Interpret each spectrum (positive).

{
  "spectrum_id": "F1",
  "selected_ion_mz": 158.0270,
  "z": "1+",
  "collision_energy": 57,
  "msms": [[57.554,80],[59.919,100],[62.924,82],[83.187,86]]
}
Ion formula C6H8NO2S+; adduct and structure open. A better scan would help confirm this. Some main peaks are unassigned, so the spectrum may be mixed. RT = 1.0 min

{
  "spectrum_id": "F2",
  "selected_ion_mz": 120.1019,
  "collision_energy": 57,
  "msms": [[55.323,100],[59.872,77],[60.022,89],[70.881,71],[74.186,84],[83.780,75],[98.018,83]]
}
Ion formula probably C5H14NO2+. Some main peaks are unassigned, so the spectrum may be mixed. RT = 1.0 min

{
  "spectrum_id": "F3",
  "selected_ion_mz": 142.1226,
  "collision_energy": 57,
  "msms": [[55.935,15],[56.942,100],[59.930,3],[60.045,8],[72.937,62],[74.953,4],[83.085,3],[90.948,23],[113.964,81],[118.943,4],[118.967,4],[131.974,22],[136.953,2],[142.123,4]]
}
Likely inorganic or metal-containing ion. The spectrum may be mixed. RT = 1.1 min

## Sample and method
Organism or sample type: Homo sapiens
Instrument: Thermo Q Exactive HF hybrid Orbitrap
Time: 4 days
Treatment: mock infection (DMEM only)
Strain: A549
Material: A549 cells
Sample metadata: genotype: Human
Project: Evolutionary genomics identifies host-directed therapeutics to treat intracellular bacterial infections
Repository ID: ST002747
